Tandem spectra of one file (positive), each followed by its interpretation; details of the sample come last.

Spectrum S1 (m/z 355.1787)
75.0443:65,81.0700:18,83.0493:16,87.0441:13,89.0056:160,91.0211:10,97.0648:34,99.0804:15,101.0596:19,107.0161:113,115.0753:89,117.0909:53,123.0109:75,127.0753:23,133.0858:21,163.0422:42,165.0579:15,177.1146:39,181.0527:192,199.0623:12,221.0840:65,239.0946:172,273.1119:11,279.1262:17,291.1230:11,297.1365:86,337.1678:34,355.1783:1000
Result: Losses from the precursor: H2O to 337.1678. By mass alone: 133.0858 C6H13O3+, 127.0753 C7H11O2+, 117.0909 C6H13O2+, 115.0753 C6H11O2+, 101.0596 C5H9O2+, 99.0804 C6H11O+, 97.0648 C6H9O+, 87.0441 C4H7O2+, 83.0493 C5H7O+, 81.0700 C6H9+, 75.0443 C3H7O2+. Formula candidates: C15H31O7S+ (96% of fragment height). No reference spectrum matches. RT = 4.4 min

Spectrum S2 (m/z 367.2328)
75.0443:96 [C3H7O2+],79.0544:28,81.0700:162 [C6H9+],83.0492:1000 [C5H7O+],85.0285:35,85.0649:75 [C5H9O+],87.0441:255 [C4H7O2+],97.0648:39,99.0440:98 [C5H7O2+],101.0597:185 [C5H9O2+],105.0546:26,109.0647:65 [C7H9O+],111.0803:38,113.0596:60 [C6H9O2+],115.0753:62 [C6H11O2+],125.0596:23,127.0753:335 [C7H11O2+],129.0909:132 [C7H13O2+],133.0858:43 [C6H13O3+],141.0909:161 [C8H13O2+],143.0703:28,145.0860:24,159.1015:131 [C8H15O3+],177.1123:23,201.1120:33,217.1428:43 [C11H21O4+],235.1541:24,367.2318:114 [C17H35O8+ precursor]
Result: Ion C17H35O8+, likely [M+H]+ of C17H34O8; structure open. Confidence 0.82. RT = 4.4 min

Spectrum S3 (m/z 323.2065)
75.0443:720 [C3H7O2+],83.0492:94 [C5H7O+],85.0648:86 [C5H9O+],87.0440:129 [C4H7O2+],97.0648:448 [C6H9O+],101.0597:115 [C5H9O2+],113.0597:329 [C6H9O2+],115.0753:1000 [C6H11O2+],117.0910:376 [C6H13O2+],129.0546:547 [C6H9O3+],131.0703:346 [C6H11O3+],133.0859:327 [C6H13O3+],145.1007:71 [C11H13+],149.0806:165 [C6H13O4+],157.1011:79 [C12H13+],171.1015:108 [C9H15O3+],173.0958:69 [C12H13O+],189.1120:219 [C9H17O4+],207.1224:266 [C9H19O5+],217.1226:76,241.1220:69,247.1542:74 [C12H23O5+],259.1332:117,277.1066:89,287.1283:92,305.1029:79,305.1421:122,323.2032:388 [C15H31O7+ precursor]
Result: Ion formula probably C15H31O7+. Confidence 0.56. RT = 4.5 min

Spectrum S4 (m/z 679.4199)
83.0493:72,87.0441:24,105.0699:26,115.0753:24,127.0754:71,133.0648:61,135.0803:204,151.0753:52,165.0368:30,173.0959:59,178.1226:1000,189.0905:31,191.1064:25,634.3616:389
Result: Losses from the precursor: C2H7N to 634.3616. By mass alone: 135.0803 C9H11O+, 127.0754 C7H11O2+, 83.0493 C5H7O+. No confident formula. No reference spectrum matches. RT = 4.4 min

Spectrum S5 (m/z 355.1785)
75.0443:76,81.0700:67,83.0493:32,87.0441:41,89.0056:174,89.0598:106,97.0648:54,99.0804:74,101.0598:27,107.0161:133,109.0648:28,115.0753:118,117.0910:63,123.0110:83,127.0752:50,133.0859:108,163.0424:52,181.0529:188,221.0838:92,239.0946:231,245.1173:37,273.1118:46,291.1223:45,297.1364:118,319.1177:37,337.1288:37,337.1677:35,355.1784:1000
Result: Losses from the precursor: H2O to 337.1677. By mass alone: 133.0859 C6H13O3+, 127.0752 C7H11O2+, 117.0910 C6H13O2+, 115.0753 C6H11O2+, 109.0648 C7H9O+, 101.0598 C5H9O2+, 99.0804 C6H11O+, 97.0648 C6H9O+, 89.0598 C4H9O2+, 87.0441 C4H7O2+, 83.0493 C5H7O+, 81.0700 C6H9+, 75.0443 C3H7O2+. Often a marker: 133.0859 (polyethylene glycol unit), 89.0598 (polyethylene glycol unit); isomers are possible. Formula candidates: C15H31O7S+ (93% of fragment height). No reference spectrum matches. RT = 4.5 min

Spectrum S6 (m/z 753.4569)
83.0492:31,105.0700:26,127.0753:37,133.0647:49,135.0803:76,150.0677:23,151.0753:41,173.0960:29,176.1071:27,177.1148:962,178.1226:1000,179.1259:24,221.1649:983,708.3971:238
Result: Losses from the precursor: C2H7N to 708.3971. By mass alone: 135.0803 C9H11O+. No confident formula. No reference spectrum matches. RT = 4.4 min

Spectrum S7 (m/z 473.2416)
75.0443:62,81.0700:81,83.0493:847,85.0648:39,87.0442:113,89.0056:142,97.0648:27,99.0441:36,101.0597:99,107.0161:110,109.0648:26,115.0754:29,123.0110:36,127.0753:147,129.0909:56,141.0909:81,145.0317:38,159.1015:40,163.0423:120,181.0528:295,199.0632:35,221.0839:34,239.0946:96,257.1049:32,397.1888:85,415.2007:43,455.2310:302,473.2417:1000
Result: Losses from the precursor: H2O to 455.2310. By mass alone: 141.0909 C8H13O2+, 129.0909 C7H13O2+, 127.0753 C7H11O2+, 101.0597 C5H9O2+, 87.0442 C4H7O2+, 83.0493 C5H7O+, 81.0700 C6H9+, 75.0443 C3H7O2+. Formula candidates: C20H41O10S+ (100% of fragment height). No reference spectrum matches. RT = 4.4 min

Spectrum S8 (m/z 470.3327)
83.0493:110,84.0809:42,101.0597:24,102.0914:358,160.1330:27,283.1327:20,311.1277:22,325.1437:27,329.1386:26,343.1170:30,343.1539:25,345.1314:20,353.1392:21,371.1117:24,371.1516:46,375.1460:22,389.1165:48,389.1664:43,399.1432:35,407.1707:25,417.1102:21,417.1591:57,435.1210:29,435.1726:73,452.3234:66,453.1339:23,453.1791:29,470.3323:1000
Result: Formula candidates: C22H48NO9+ (39% of fragment height). Assuming C22H48NO9+: main product ions: 452.3234 C22H46NO8+, 160.1330 C8H18NO2+, 102.0914 C5H12NO+, 101.0597 C5H9O2+, 84.0809 C5H10N+, 83.0493 C5H7O+. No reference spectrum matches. RT = 4.4 min

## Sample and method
Source given for the study: environmental samples
Instrument: Q Exactive
Preparation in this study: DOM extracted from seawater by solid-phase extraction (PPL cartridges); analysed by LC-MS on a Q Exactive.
Method: Q Exactive LC-MS
Setting: coral reef
Material: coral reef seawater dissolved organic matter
Extract: solid-phase extraction (PPL)
Dataset: DOM - Curacao Coral Reef
